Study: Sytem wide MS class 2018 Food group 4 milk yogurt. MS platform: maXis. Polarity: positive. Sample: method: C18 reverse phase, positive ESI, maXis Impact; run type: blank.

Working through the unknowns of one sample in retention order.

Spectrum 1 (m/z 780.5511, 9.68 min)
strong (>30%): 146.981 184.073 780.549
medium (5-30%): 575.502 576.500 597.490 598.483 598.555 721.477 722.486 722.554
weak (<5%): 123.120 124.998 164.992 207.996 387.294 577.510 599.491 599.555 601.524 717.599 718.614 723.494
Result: Tentative composition C42H80NNaO8P+. Likely class: Glycerophospholipids. (p = 0.62).
Peak formulas, by exact mass: 780.549 = C42H80NNaO8P+ precursor; 722.486 = C39H72NaO8P+•; 721.477 = C39H71NaO8P+; 597.490 = C39H65O4+; 576.500 = C36H66NO4+; 146.981 = C2H5NaO4P+

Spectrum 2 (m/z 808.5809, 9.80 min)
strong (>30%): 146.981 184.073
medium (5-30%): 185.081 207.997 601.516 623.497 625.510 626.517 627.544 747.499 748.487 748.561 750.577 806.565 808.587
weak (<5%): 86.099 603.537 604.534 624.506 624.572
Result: Tentative composition C46H81NO8P+. What was isolated is the M+2 isotope of that ion. (p = 0.52)

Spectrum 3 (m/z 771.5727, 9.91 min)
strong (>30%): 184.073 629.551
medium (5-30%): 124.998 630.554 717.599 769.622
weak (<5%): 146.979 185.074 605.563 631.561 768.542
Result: Tentative composition C43H81NO8P+. What was isolated is the M+1 isotope of that ion. (p = 0.79)

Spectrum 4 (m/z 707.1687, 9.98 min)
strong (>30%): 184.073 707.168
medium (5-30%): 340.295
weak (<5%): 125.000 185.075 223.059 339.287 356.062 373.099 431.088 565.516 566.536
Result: Reads as siloxane background ion. A better scan would help confirm this. (p = 0.93)

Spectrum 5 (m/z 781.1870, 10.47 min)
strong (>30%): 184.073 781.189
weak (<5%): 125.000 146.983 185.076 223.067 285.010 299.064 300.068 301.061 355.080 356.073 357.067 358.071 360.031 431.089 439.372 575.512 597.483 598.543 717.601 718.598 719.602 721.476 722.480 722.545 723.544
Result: Reads as siloxane background ion. A better scan would help confirm this. (p = 0.93)

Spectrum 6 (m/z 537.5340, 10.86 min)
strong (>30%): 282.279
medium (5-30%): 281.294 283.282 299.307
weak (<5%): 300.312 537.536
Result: [M+H]+ of C34H68N2O2; a weak lead is N-[2-(hexadecanoylamino)ethyl]hexadecanamide, CCCCCCCCCCCCCCCC(=O)NCCNC(=O)CCCCCCCCCCCCCCC or something close to it. Likely class: Fatty Acyls. (p = 0.68).
Ranked candidates for C34H68N2O2 [M+H]+: N-[2-(hexadecanoylamino)ethyl]hexadecanamide, CCCCCCCCCCCCCCCC(=O)NCCNC(=O)CCCCCCCCCCCCCCC, p=68%; not listed, p=32%
Peak formulas, by exact mass: 537.536 = C34H69N2O2+ precursor; 282.279 = C18H36NO+; 281.294 = C18H37N2+

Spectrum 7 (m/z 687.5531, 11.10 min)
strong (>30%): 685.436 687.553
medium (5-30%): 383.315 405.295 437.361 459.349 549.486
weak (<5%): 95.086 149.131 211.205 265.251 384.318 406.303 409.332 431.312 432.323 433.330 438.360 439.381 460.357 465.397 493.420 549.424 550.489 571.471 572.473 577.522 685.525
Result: The ion is C41H76NaO6+.

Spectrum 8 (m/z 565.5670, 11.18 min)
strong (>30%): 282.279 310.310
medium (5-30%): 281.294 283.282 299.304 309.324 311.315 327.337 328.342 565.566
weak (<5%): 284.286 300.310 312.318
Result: [M+H]+ of C36H72N2O2; probably N-[2-(hexadecanoylamino)ethyl]octadecanamide, CCCCCCCCCCCCCCCCCC(=O)NCCNC(=O)CCCCCCCCCCCCCCC or a near isomer. Likely class: Fatty Acyls. (p = 0.73).
Ranked candidates for C36H72N2O2 [M+H]+: N-[2-(hexadecanoylamino)ethyl]octadecanamide, CCCCCCCCCCCCCCCCCC(=O)NCCNC(=O)CCCCCCCCCCCCCCC, p=73%; not listed, p=27%
Peak formulas, by exact mass: 565.566 = C36H73N2O2+ precursor; 327.337 = C20H43N2O+; 310.310 = C20H40NO+; 299.304 = C18H39N2O+; 282.279 = C18H36NO+

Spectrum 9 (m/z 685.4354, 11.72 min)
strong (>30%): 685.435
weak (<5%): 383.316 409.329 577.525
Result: The ion is C42H63NaO4P+. Another ion of the same compound would help confirm this.

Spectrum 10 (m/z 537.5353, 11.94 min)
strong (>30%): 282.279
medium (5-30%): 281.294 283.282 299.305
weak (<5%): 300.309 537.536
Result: [M+H]+ of C34H68N2O2; a weak lead is N-[2-(hexadecanoylamino)ethyl]hexadecanamide, CCCCCCCCCCCCCCCC(=O)NCCNC(=O)CCCCCCCCCCCCCCC or something close to it. Likely class: Fatty Acyls. (p = 0.68).
Ranked candidates for C34H68N2O2 [M+H]+: N-[2-(hexadecanoylamino)ethyl]hexadecanamide, CCCCCCCCCCCCCCCC(=O)NCCNC(=O)CCCCCCCCCCCCCCC, p=68%; not listed, p=32%
Peak formulas, by exact mass: 537.536 = C34H69N2O2+ precursor; 299.305 = C18H39N2O+; 282.279 = C18H36NO+; 281.294 = C18H37N2+

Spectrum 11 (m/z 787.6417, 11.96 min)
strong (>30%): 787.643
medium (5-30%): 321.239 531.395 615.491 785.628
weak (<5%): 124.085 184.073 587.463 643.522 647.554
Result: Tentative composition C47H88NaO7+.

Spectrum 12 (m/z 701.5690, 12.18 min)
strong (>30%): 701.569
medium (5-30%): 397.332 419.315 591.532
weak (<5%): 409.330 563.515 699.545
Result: C42H78NaO6+; most likely C42H78O6 as [M+Na]+. No structure assigned. Likely class: Glycerolipids. (p = 0.79).
Peak formulas, by exact mass: 701.569 = C42H78NaO6+ precursor; 563.515 = C38H68NaO+; 397.332 = C24H45O4+

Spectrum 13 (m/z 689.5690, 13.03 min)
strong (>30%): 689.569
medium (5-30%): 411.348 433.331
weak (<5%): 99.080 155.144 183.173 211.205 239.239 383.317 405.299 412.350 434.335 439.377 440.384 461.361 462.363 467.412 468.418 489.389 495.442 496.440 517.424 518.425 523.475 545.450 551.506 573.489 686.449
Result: Tentative composition C41H78NaO6+.
Peak formulas, by exact mass: 689.569 = C41H78NaO6+ precursor; 517.424 = C31H58NaO4+; 495.442 = C31H59O4+; 461.361 = C27H50NaO4+; 433.331 = C25H46NaO4+; 411.348 = C25H47O4+; 405.299 = C23H42NaO4+; 383.317 = C23H43O4+; 211.205 = C14H27O+; 99.080 = C6H11O+

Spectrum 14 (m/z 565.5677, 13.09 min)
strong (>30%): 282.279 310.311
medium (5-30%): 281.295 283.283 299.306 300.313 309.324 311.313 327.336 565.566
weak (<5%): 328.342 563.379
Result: [M+H]+ of C36H72N2O2; probably N-[2-(hexadecanoylamino)ethyl]octadecanamide, CCCCCCCCCCCCCCCCCC(=O)NCCNC(=O)CCCCCCCCCCCCCCC or a near isomer. Likely class: Fatty Acyls. (p = 0.73).
Ranked candidates for C36H72N2O2 [M+H]+: N-[2-(hexadecanoylamino)ethyl]octadecanamide, CCCCCCCCCCCCCCCCCC(=O)NCCNC(=O)CCCCCCCCCCCCCCC, p=73%; not listed, p=27%
Peak formulas, by exact mass: 565.566 = C36H73N2O2+ precursor; 327.336 = C20H43N2O+; 310.311 = C20H40NO+; 299.306 = C18H39N2O+; 282.279 = C18H36NO+; 281.295 = C18H37N2+

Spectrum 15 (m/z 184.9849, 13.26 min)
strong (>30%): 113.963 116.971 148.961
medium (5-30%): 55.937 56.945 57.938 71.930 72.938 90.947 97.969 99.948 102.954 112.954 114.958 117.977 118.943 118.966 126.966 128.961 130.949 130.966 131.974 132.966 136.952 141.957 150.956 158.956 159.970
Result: Reads as inorganic or metal-containing ion. (p = 0.80)
